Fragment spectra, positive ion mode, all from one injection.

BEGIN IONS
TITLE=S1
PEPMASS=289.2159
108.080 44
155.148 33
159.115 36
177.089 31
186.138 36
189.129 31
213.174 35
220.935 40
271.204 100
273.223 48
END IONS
Ion formula probably C19H29O2+. Some main peaks are unassigned, so the spectrum may be mixed. RT 324 s.

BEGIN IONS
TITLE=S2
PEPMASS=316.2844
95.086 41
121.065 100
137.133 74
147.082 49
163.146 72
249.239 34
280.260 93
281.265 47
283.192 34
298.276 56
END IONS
Ion formula probably C18H38NO3+. Some main peaks are unassigned, so the spectrum may be mixed. RT 300 s.

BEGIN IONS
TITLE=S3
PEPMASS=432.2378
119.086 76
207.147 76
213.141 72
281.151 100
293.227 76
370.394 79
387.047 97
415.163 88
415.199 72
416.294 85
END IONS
Ion formula C24H34NO6+; adduct and structure open. This scan alone may not settle the call. RT 326 s.

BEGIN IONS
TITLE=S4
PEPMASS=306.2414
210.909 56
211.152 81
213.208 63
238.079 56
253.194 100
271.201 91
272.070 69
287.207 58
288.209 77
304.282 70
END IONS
Ion formula probably C19H32NO2+. Some main peaks are unassigned, so the spectrum may be mixed. RT 307 s.

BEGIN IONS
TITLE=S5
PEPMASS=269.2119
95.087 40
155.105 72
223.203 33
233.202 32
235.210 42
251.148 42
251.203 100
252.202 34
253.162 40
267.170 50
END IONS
Ion formula probably C16H29O3+. Some main peaks are unassigned, so the spectrum may be mixed. RT 354 s.

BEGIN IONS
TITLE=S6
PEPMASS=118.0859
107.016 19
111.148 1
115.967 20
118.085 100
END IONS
Ion formula probably C5H12NO2+. This scan alone may not settle the call. RT 363 s.

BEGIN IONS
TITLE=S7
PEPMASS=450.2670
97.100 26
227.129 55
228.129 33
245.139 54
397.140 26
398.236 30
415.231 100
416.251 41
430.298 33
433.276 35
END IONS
Ion formula C21H40NO9+; adduct and structure open. This scan alone may not settle the call. Some main peaks are unassigned, so the spectrum may be mixed. RT 270 s.

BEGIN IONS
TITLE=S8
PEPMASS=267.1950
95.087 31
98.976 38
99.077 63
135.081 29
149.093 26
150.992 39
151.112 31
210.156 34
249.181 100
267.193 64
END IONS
Ion formula probably C16H27O3+. This scan alone may not settle the call. Some main peaks are unassigned, so the spectrum may be mixed. RT 341 s.

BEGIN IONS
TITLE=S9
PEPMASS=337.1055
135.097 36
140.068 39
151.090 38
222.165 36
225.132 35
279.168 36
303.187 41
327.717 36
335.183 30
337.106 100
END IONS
Ion formula probably C18H18NaO5+. Another ion of the same compound would help confirm this. Some main peaks are unassigned, so the spectrum may be mixed. RT 288 s.

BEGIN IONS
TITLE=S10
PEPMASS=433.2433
125.098 29
143.112 17
171.100 34 C9H15O3+
189.109 40
227.127 100 C12H19O4+
245.139 69 C12H21O5+ (C9H16O4 lost)
255.208 37 C19H27+ (C2H10O9 lost)
397.221 27 C21H33O7+ (2 H2O lost)
415.231 95 C21H35O8+ (H2O lost)
416.234 19
END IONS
Ion formula probably C21H37O9+. RT 268 s.

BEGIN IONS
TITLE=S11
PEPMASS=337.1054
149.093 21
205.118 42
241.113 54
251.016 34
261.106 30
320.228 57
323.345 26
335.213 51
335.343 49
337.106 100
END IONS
Ion formula probably C18H18NaO5+. Another ion of the same compound would help confirm this. Some main peaks are unassigned, so the spectrum may be mixed. RT 302 s.

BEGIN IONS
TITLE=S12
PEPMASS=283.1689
83.084 16 C6H11+
107.049 100 C7H7O+ (C12H16O lost)
126.055 14
165.091 11 C10H13O2+ (C9H10 lost)
189.129 26 C13H17O+ (C6H6O lost)
190.130 13
223.096 15
262.116 15
264.103 19
283.169 56 C19H23O2+ (precursor)
END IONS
Ion formula probably C19H23O2+. RT 269 s.

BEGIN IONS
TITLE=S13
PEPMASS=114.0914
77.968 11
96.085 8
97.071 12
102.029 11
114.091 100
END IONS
Ion formula C6H12NO+; adduct and structure open. RT 263 s.

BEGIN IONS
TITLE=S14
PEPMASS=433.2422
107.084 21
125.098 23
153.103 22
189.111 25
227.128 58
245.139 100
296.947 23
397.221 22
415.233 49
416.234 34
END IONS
Ion formula probably C21H37O9+. This scan alone may not settle the call. Some main peaks are unassigned, so the spectrum may be mixed. RT 265 s.

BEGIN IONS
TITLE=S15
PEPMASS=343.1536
105.033 26 C7H5O+ benzoyl
109.106 13
114.091 15
125.981 18
150.846 11
163.076 100 C10H11O2+ (*CC(C)OC(=O)c1ccccc1)
164.081 11
165.086 8
196.086 9
208.919 11
END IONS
Likely Di(propylene glycol) dibenzoate, CC(COCC(C)OC(=O)c1ccccc1)OC(=O)c1ccccc1 (C20H22O5, [M+H]+). RT 367 s.
Chance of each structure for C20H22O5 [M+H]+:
  Di(propylene glycol) dibenzoate, CC(COCC(C)OC(=O)c1ccccc1)OC(=O)c1ccccc1, p=0.83
  2-(2-benzoyloxypropoxy)propyl benzoate, CC(COC(=O)c1ccccc1)OCC(C)OC(=O)c1ccccc1, p=0.04
  3-(3-benzoyloxypropoxy)propyl benzoate, O=C(OCCCOCCCOC(=O)c1ccccc1)c1ccccc1, p=0.03
  something else, p=0.10

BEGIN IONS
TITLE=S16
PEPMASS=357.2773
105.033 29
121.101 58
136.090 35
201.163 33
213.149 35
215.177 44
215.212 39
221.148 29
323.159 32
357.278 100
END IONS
Ion formula probably C19H37N2O4+. This scan alone may not settle the call. Some main peaks are unassigned, so the spectrum may be mixed. RT 329 s.

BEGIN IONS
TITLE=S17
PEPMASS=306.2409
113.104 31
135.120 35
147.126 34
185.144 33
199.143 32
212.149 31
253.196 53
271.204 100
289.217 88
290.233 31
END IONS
Ion formula probably C19H32NO2+. RT 304 s.

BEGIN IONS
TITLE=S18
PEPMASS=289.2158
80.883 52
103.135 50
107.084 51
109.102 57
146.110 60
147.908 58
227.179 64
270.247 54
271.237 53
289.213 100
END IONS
Low-mass fragments fit 109.102 C8H13+. RT 325 s.

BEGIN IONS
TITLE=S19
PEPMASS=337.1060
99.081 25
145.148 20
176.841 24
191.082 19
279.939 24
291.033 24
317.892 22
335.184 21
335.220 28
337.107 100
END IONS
Ion formula probably C18H18NaO5+. Another ion of the same compound would help confirm this. RT 331 s.

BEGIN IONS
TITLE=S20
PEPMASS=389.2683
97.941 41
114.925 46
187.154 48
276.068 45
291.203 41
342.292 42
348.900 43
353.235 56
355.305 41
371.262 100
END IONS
Ion formula probably C24H37O4+. Some main peaks are unassigned, so the spectrum may be mixed. RT 321 s.

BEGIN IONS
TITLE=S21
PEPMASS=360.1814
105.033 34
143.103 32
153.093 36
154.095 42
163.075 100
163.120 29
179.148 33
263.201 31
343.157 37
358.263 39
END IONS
Ion formula probably C20H26NO5+. Some main peaks are unassigned, so the spectrum may be mixed. RT 258 s.

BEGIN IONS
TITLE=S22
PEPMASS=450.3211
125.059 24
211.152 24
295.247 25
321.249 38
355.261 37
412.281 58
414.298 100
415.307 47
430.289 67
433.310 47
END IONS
Ion formula probably C26H44NO5+. RT 295 s.

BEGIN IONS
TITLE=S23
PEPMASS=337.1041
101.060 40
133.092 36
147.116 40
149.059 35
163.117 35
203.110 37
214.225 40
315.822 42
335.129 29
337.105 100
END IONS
Ion formula probably C18H18NaO5+. Another ion of the same compound would help confirm this. RT 264 s.

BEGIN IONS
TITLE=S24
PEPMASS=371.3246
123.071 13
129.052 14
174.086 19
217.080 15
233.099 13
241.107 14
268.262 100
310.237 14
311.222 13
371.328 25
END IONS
Ion formula probably C21H43N2O3+. This scan alone may not settle the call. RT 324 s.

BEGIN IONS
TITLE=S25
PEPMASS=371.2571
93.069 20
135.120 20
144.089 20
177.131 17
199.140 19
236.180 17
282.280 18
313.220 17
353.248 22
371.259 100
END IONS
Ion formula probably C24H35O3+. This scan alone may not settle the call. Some main peaks are unassigned, so the spectrum may be mixed. RT 357 s.

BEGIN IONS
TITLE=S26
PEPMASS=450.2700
189.109 45
227.131 85
228.129 33
245.139 90 C12H21O5+
246.140 47
392.223 34
397.219 94 C21H33O7+ (2 H2O + NH3 lost)
415.229 100 C21H35O8+ (H2O + NH3 lost)
416.241 38
431.249 40
END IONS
Ion formula C21H40NO9+; adduct and structure open. Likely class: Glycerolipids. This scan alone may not settle the call. RT 266 s.

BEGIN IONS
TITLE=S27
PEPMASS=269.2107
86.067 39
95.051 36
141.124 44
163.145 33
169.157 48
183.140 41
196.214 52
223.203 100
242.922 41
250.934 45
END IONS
Ion formula probably C16H29O3+. This scan alone may not settle the call. Some main peaks are unassigned, so the spectrum may be mixed. RT 363 s.

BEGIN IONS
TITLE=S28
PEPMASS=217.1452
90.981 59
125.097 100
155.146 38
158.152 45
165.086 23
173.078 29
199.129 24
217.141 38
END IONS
Ion formula C11H21O4+; adduct and structure open. This scan alone may not settle the call. Some main peaks are unassigned, so the spectrum may be mixed. RT 269 s.

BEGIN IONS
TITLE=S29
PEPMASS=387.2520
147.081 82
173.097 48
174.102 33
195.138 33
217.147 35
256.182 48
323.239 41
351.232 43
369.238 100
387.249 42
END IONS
Ion formula probably C24H35O4+. This scan alone may not settle the call. RT 293 s.

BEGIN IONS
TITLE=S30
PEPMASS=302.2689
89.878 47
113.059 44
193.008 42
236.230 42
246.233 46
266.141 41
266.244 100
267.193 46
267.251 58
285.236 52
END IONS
Ion formula probably C17H36NO3+. This scan alone may not settle the call. Some main peaks are unassigned, so the spectrum may be mixed. RT 282 s.

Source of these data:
Species: Homo sapiens
Acquired on: maXis
Time: week 8
Clinical group: healthy
Material: skin swab, Armpit
Treatment: personal products resumed
Method: C18 positive ESI, maXis Q-TOF
Title: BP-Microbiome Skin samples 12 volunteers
